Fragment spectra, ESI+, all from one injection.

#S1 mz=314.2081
[56.0500]=6 <C3H6N+>, [58.0656]=2, [69.0702]=4 <C5H9+>,
[70.0655]=19 <C4H8N+>, [72.0811]=12 <C4H10N+>, [84.0809]=2,
[86.0966]=33 <C5H12N+>, [98.0965]=14 <C6H12N+>, [110.0714]=3,
[112.1121]=20 <C7H14N+>, [141.1384]=6 <C8H17N2+>, [155.1180]=47 <C8H15N2O+>,
[169.1337]=28 <C9H17N2O+>, [197.1286]=38 <C10H17N2O2+>, [201.1235]=100 <C9H17N2O3+>,
[314.2076]=11 <C15H28N3O4+ precursor>
Assignment: Likely formula C15H27N3O4 ([M+H]+, ion C15H28N3O4+). Estimated probability 0.78. Eluted at 247 s.

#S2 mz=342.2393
[70.0655]=25 <C4H8N+>, [72.0812]=4 <C4H10N+>, [84.0809]=3,
[86.0966]=100 <C5H12N+>, [116.0707]=89 <C5H10NO2+>, [117.0910]=11 <C6H13O2+>,
[127.0753]=5 <C7H11O2+>, [143.1179]=3, [183.1494]=3,
[199.1805]=54 <C11H23N2O+>, [227.1756]=22 <C12H23N2O2+>, [229.1548]=13 <C11H21N2O3+>
Assignment: [M+H]+ of C17H31N3O4; a weak lead is Ile-Ile-Pro, CCC(C)C(N)C(=O)NC(C(=O)N1CCCC1C(=O)O)C(C)CC or something close to it. Estimated probability 0.53. Eluted at 247 s.
Structure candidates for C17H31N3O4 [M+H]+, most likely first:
  Ile-Ile-Pro, CCC(C)C(N)C(=O)NC(C(=O)N1CCCC1C(=O)O)C(C)CC: 0.25
  Ile-Leu-Pro, CCC(C)C(N)C(=O)NC(CC(C)C)C(=O)N1CCCC1C(=O)O: 0.08
  Leu-Ile-Pro, CCC(C)C(NC(=O)C(N)CC(C)C)C(=O)N1CCCC1C(=O)O: 0.05
  Leu-Leu-Pro, CC(C)CC(N)C(=O)NC(CC(C)C)C(=O)N1CCCC1C(=O)O: 0.05
  none of these: 0.57

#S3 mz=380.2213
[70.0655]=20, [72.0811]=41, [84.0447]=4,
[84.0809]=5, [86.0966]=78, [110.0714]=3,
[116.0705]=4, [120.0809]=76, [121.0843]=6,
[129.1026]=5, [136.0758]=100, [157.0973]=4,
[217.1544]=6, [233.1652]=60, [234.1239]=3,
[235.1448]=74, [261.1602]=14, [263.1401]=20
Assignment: Tentative formulas, best first: C16H34N3O5S+ (score 0.82, explains 93%). If right, neutral C16H33N3O5S, [M+H]+. If C16H34N3O5S+: fragments: 261.1602 C15H21N2O2+, 235.1448 C13H19N2O2+, 233.1652 C14H21N2O+, 217.1544 C10H21N2O3+, 136.0758 C8H10NO+, 129.1026 C6H13N2O+, 120.0809 C8H10N+, 86.0966 C5H12N+, 84.0809 C5H10N+, 72.0811 C4H10N+, 70.0655 C4H8N+. Eluted at 250 s.

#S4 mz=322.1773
[70.0655]=7 <C4H8N+>, [72.0811]=26 <C4H10N+>, [86.0965]=5 <C5H12N+>,
[118.0863]=10 <C5H12NO2+>, [120.0809]=90 <C8H10N+>, [129.1023]=10 <C6H13N2O+>,
[157.0972]=2, [166.0863]=6 <C9H12NO2+>, [177.1024]=100 <C10H13N2O+>,
[205.0973]=18 <C11H13N2O2+>, [265.1540]=2
Assignment: [M+H]+ of C16H23N3O4; probably Gly-Phe-Val, CC(C)C(NC(=O)C(Cc1ccccc1)NC(=O)CN)C(=O)O or a near isomer. Estimated probability 0.75. Eluted at 250 s.
Structure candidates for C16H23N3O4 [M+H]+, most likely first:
  Gly-Phe-Val, CC(C)C(NC(=O)C(Cc1ccccc1)NC(=O)CN)C(=O)O: 0.75
  none of these: 0.25

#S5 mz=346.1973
[70.0655]=5 <C4H8N+>, [72.0811]=34 <C4H10N+>, [86.0966]=51 <C5H12N+>,
[88.0394]=6 <C3H6NO2+>, [101.0710]=5 <C4H9N2O+>, [118.0864]=5 <C5H12NO2+>,
[127.0867]=9 <C6H11N2O+>, [132.1019]=9 <C6H14NO2+>, [141.1023]=6 <C7H13N2O+>,
[142.0863]=10 <C7H12NO2+>, [169.0972]=6 <C8H13N2O2+>, [183.1130]=7 <C9H15N2O2+>,
[187.1078]=100 <C8H15N2O3+>, [187.1439]=42 <C9H19N2O2+>, [201.1234]=80 <C9H17N2O3+>,
[215.1030]=22 <C9H15N2O4+>, [215.1380]=9, [229.1185]=16 <C10H17N2O4+>
Assignment: [M+H]+ of C15H27N3O6; a weak lead is Asp-Val-Leu, CC(C)CC(NC(=O)C(NC(=O)C(N)CC(=O)O)C(C)C)C(=O)O or something close to it. Estimated probability 0.50. Eluted at 251 s.
Structure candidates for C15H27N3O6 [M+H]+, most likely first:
  Asp-Val-Leu, CC(C)CC(NC(=O)C(NC(=O)C(N)CC(=O)O)C(C)C)C(=O)O: 0.29
  Asp-Val-Ile, CCC(C)C(NC(=O)C(NC(=O)C(N)CC(=O)O)C(C)C)C(=O)O: 0.12
  none of these: 0.59

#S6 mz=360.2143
[70.0655]=44 <C4H8N+>, [72.0811]=100 <C4H10N+>, [84.0445]=8 <C4H6NO+>,
[86.0966]=46 <C5H12N+>, [87.0998]=6, [102.0550]=21 <C4H8NO2+>,
[104.0529]=14, [116.0707]=13 <C5H10NO2+>, [120.0810]=5 <C8H10N+>,
[132.1019]=16 <C6H14NO2+>, [172.1151]=7, [183.1130]=9 <C9H15N2O2+>,
[197.1286]=14 <C10H17N2O2+>, [201.1234]=74 <C9H17N2O3+>, [217.1357]=12,
[229.1188]=64 <C10H17N2O4+>, [229.1540]=26 <C11H21N2O3+>, [243.1341]=31 <C11H19N2O4+>
Assignment: Likely formula C16H29N3O6 ([M+H]+, ion C16H30N3O6+). This scan alone may not settle the call. Estimated probability 0.75. Eluted at 251 s.

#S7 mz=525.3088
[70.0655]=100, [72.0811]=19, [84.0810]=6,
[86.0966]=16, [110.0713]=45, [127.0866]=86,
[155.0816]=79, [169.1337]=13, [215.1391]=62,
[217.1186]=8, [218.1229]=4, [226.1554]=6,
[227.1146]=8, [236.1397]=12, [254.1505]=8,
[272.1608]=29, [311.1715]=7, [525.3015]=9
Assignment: Low-mass fragments fit 169.1337 C9H17N2O+, 155.0816 C7H11N2O2+, 127.0866 C6H11N2O+, 110.0713 C5H8N3+, 86.0966 C5H12N+, 84.0810 C5H10N+, 72.0811 C4H10N+, 70.0655 C4H8N+. Eluted at 253 s.

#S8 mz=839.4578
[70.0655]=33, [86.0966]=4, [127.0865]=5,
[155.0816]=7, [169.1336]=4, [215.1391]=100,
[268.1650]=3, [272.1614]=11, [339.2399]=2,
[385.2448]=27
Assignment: Low-mass fragments fit 155.0816 C7H11N2O2+, 127.0865 C6H11N2O+, 70.0655 C4H8N+. Eluted at 253 s.

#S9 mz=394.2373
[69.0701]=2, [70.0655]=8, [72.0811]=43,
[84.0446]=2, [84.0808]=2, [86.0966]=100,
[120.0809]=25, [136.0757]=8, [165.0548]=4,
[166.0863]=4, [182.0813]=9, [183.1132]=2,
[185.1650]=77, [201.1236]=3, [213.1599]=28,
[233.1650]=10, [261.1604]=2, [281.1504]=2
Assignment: Tentative formulas, best first: C17H36N3O5S+ (score 0.53, explains 98%). If right, neutral C17H35N3O5S, [M+H]+. If C17H36N3O5S+: fragment formulas: 233.1650 C14H21N2O+, 213.1599 C11H21N2O2+, 185.1650 C10H21N2O+, 182.0813 C9H12NO3+, 165.0548 C9H9O3+, 136.0757 C8H10NO+, 120.0809 C8H10N+, 86.0966 C5H12N+, 72.0811 C4H10N+, 70.0655 C4H8N+. Eluted at 254 s.

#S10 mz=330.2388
[55.0548]=3, [70.0655]=5 <C4H8N+>, [72.0811]=100 <C4H10N+>,
[86.0966]=29 <C5H12N+>, [129.1021]=2, [132.1020]=4 <C6H14NO2+>,
[136.0758]=8 <C8H10NO+>, [137.0792]=5, [141.1022]=3,
[171.1493]=69 <C9H19N2O+>, [185.1650]=19 <C10H21N2O+>, [199.1442]=31 <C10H19N2O2+>,
[211.1077]=3, [213.1599]=9 <C11H21N2O2+>, [231.1706]=6 <C11H23N2O3+ (C5H9NO lost)>,
[312.1546]=3
Assignment: Likely formula C16H31N3O4 ([M+H]+, ion C16H32N3O4+). Estimated probability 0.98. Eluted at 255 s.
Structure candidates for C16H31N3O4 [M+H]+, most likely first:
  Val-Val-Leu, CC(C)CC(NC(=O)C(NC(=O)C(N)C(C)C)C(C)C)C(=O)O: 0.29
  Val-Val-Ile, CCC(C)C(NC(=O)C(NC(=O)C(N)C(C)C)C(C)C)C(=O)O: 0.18
  none of these: 0.53

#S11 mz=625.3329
[60.0450]=2, [70.0655]=11 <C4H8N+>, [86.0966]=8 <C5H12N+>,
[110.0714]=100 <C5H8N3+>, [136.0760]=2, [179.0934]=6 <C8H11N4O+>,
[197.1036]=10 <C8H13N4O2+>, [223.1563]=6 <C11H19N4O+>, [225.0983]=6 <C9H13N4O3+>,
[251.1505]=3, [292.1407]=5 <C13H18N5O3+>, [310.1511]=13,
[320.1354]=10, [338.1461]=29 <C14H20N5O5+>, [451.2290]=8 <C20H31N6O6+>,
[550.2958]=2, [625.3289]=2 <C27H45N8O9+ precursor>
Assignment: Likely formula C27H44N8O9 ([M+H]+, ion C27H45N8O9+). Estimated probability 0.75. Eluted at 258 s.

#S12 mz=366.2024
[70.0655]=13 <C4H8N+>, [72.0811]=17 <C4H10N+>, [74.0604]=7 <C3H8NO+>,
[84.0446]=5 <C4H6NO+>, [84.0809]=3, [86.0966]=19 <C5H12N+>,
[101.0710]=12 <C4H9N2O+>, [110.0713]=5 <C5H8N3+>, [116.0706]=5 <C5H10NO2+>,
[120.0808]=10 <C8H10N+>, [128.1073]=7 <C7H14NO+>, [129.1024]=7 <C6H13N2O+>,
[136.0758]=41 <C8H10NO+>, [166.0865]=7 <C9H12NO2+>, [173.1286]=100 <C8H17N2O2+>,
[201.1235]=27 <C9H17N2O3+>, [207.1129]=27 <C11H15N2O2+>, [235.1073]=5 <C12H15N2O3+>
Assignment: [M+H]+ of C18H27N3O5; a weak lead is Thr-Val-Phe, CC(C)C(NC(=O)C(N)C(C)O)C(=O)NC(Cc1ccccc1)C(=O)O or something close to it. Class: Polypeptides. Estimated probability 0.60. Eluted at 259 s.
Structure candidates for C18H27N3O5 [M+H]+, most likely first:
  Thr-Val-Phe, CC(C)C(NC(=O)C(N)C(C)O)C(=O)NC(Cc1ccccc1)C(=O)O: 0.60
  Val-Thr-Phe, CC(C)C(N)C(=O)NC(C(=O)NC(Cc1ccccc1)C(=O)O)C(C)O: 0.03
  none of these: 0.37

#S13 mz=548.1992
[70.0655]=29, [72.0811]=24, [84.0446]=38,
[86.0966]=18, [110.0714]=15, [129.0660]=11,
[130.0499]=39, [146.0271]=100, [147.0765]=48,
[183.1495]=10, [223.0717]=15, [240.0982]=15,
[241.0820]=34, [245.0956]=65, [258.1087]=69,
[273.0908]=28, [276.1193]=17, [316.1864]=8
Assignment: Low-mass fragments fit 147.0765 C5H11N2O3+, 130.0499 C5H8NO3+, 129.0660 C5H9N2O2+, 110.0714 C5H8N3+, 86.0966 C5H12N+, 84.0446 C4H6NO+, 72.0811 C4H10N+, 70.0655 C4H8N+. Eluted at 260 s.

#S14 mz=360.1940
[56.0500]=12 <C3H6N+>, [70.0655]=93 <C4H8N+>, [72.0811]=6 <C4H10N+>,
[86.0966]=34 <C5H12N+>, [87.0998]=6, [104.0529]=41 <C4H10NS+>,
[116.0706]=7 <C5H10NO2+>, [132.1019]=5 <C6H14NO2+>, [181.0972]=7 <C9H13N2O2+>,
[183.1492]=4, [201.1056]=13 <C9H17N2OS+>, [201.1237]=4,
[201.1428]=4, [217.1340]=7 <C13H17N2O+>, [229.1021]=7,
[229.1549]=100 <C11H21N2O3+>, [263.1396]=4, [360.1950]=20 <C16H30N3O4S+ precursor>
Assignment: Likely formula C16H29N3O4S ([M+H]+, ion C16H30N3O4S+). Class: Carboxylic acids and derivatives. Estimated probability 0.89. Eluted at 261 s.
Structure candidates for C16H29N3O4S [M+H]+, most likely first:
  Met-Pro-Leu, CSCCC(N)C(=O)N1CCCC1C(=O)NC(CC(C)C)C(=O)O: 0.20
  Met-Pro-Ile, CCC(C)C(NC(=O)C1CCCN1C(=O)C(N)CCSC)C(=O)O: 0.17
  none of these: 0.63

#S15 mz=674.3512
[70.0655]=50 <C4H8N+>, [72.0811]=2, [115.0866]=2,
[130.0499]=6 <C5H8NO3+>, [136.0757]=3, [143.1180]=5 <C7H15N2O+>,
[147.0765]=29 <C5H11N2O3+>, [171.1128]=3, [227.1027]=7 <C10H15N2O4+>,
[233.1286]=15 <C13H17N2O2+>, [244.1293]=100 <C10H18N3O4+>, [261.1235]=6 <C14H17N2O3+>,
[268.1654]=3, [504.2455]=4 <C24H34N5O7+>
Assignment: [M+H]+ of C32H47N7O9; a weak lead is CC(N)C(=O)NC(C(=O)N1CCCC1C(=O)NC(Cc1ccc(O)cc1)C(=O)N1CCCC1C(=O)NC(CCC(N)=O)C(=O)O)C(C)C or something close to it. Class: Carboxylic acids and derivatives. Estimated probability 0.52. Eluted at 261 s.
Structure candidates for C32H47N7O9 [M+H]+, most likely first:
  CC(N)C(=O)NC(C(=O)N1CCCC1C(=O)NC(Cc1ccc(O)cc1)C(=O)N1CCCC1C(=O)NC(CCC(N)=O)C(=O)O)C(C)C: 0.37
  none of these: 0.63

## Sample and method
Source given for the study: 818|Bacteroides thetaiotaomicron
Instrument: Q Exactive
Medium: PSB
Extract: C18 SPE, methanol-water (1:1)
Treatment: Lettuce extract
Time: 0 h
Method: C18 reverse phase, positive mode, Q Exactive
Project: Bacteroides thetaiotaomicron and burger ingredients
